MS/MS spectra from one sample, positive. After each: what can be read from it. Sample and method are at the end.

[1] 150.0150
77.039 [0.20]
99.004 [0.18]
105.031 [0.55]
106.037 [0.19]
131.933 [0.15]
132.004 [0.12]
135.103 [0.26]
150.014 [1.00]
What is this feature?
Losses from the precursor: H2O to 132.004. Fragments with one fitting formula: 77.039 C6H5+. Retention time: 745 s.

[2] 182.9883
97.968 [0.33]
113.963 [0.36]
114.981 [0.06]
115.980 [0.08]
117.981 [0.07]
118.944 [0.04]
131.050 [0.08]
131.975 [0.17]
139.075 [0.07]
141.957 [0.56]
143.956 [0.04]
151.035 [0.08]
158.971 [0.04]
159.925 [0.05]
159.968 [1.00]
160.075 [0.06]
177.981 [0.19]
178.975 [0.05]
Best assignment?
Likely inorganic or metal-containing ion. Retention time: 779 s.

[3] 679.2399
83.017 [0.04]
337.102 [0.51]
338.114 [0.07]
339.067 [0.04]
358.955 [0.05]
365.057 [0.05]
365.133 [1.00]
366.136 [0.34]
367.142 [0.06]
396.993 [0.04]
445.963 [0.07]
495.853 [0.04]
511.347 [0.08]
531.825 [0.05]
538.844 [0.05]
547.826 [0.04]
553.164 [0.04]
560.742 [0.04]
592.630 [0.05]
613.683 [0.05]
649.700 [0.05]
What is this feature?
Ion formula probably C35H35N8O5S+. This scan alone may not settle the call. Retention time: 756 s.
Candidates for C35H34N8O5S [M+H]+, with the chance of each: [C-]#[N+]C(=Cc1cc2c(s1)-c1ccc(N(C)CCOC(=O)NCc3ccc(COc4nc(N)nc5nc[nH]c45)cc3)cc1C2(C)C)C(=O)OC: 0.21; COC(=O)C(C#N)=Cc1cc2c(s1)-c1ccc(N(C)CCOC(=O)NCc3ccc(COc4nc(N)nc5nc[nH]c45)cc3)cc1C2(C)C: 0.10; none of these: 0.69

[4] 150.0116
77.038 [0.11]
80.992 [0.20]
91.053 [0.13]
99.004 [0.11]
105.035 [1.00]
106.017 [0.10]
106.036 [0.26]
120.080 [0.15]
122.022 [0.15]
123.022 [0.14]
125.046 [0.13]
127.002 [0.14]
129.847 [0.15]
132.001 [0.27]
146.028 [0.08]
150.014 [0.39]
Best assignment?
Losses from the precursor: H2O to 132.001. Fragments with one fitting formula: 77.038 C6H5+. Retention time: 760 s.

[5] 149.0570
95.049 [0.03] (C6H7O+)
105.033 [0.23] (C7H5O+)
105.057 [0.03]
122.017 [0.02]
130.008 [0.02]
134.096 [0.02]
149.059 [1.00] (C9H9O2+ (precursor))
Identity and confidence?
C9H9O2+; most likely C9H8O2 as [M+H]+. No structure assigned. Retention time: 746 s.

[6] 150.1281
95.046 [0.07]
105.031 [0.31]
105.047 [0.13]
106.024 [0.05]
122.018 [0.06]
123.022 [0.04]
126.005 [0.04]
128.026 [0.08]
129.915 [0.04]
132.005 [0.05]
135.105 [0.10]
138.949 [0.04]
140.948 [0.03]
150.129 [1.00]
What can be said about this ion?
Ion formula probably C10H16N+. This scan alone may not settle the call. Retention time: 756 s.

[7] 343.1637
95.050 [0.05] (C6H7O+)
105.034 [0.13] (C7H5O+)
106.039 [0.04]
149.059 [0.12] (C9H9O2+)
163.075 [1.00] (C10H11O2+)
164.073 [0.18]
216.892 [0.05]
220.991 [0.05]
222.055 [0.04]
238.997 [0.09]
297.247 [0.04]
311.807 [0.05]
326.021 [0.04]
329.843 [0.05]
Which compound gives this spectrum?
C19H23N2O4+; most likely C19H22N2O4 as [M+H]+. No structure assigned. This scan alone may not settle the call. Retention time: 780 s.

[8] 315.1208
105.034 [0.11] (C7H5O+)
149.059 [1.00] (C9H9O2+)
150.063 [0.13]
Which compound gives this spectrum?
[M+H]+ of C18H18O5; probably Diethylene glycol dibenzoate, O=C(OCCOCCOC(=O)c1ccccc1)c1ccccc1 or a near isomer. Retention time: 769 s.
Candidates for C18H18O5 [M+H]+, with the chance of each: Diethylene glycol dibenzoate, O=C(OCCOCCOC(=O)c1ccccc1)c1ccccc1: 0.42; none of these: 0.58

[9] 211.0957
84.959 [0.06]
105.034 [0.20] (C7H5O+ benzoyl)
105.131 [0.08]
106.036 [0.06]
113.060 [0.05] (C6H9O2+)
135.077 [0.05]
149.033 [0.11]
149.059 [1.00] (C9H9O2+)
150.058 [0.10]
158.997 [0.06]
162.008 [0.05]
169.057 [0.09]
169.124 [0.06]
176.986 [0.06]
180.107 [0.05]
186.982 [0.09]
193.058 [0.08]
193.133 [0.08]
193.930 [0.05]
195.120 [0.06]
211.096 [0.06] (C11H15O4+ (precursor))
Identity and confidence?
Likely 2-(2-Hydroxyethoxy)ethyl benzoate, O=C(OCCOCCO)c1ccccc1 (C11H14O4, [M+H]+). Class: Benzene and substituted derivatives. This scan alone may not settle the call. Retention time: 764 s.
Candidates for C11H14O4 [M+H]+, with the chance of each: 2-(2-Hydroxyethoxy)ethyl benzoate, O=C(OCCOCCO)c1ccccc1: 0.77; none of these: 0.23

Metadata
Sample origin: Homo sapiens
MS platform: maXis
Preparation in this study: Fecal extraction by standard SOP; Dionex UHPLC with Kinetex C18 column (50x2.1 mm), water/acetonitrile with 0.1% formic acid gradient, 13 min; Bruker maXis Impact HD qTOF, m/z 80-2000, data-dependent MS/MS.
Material: feces
Project: Danone fermentation study
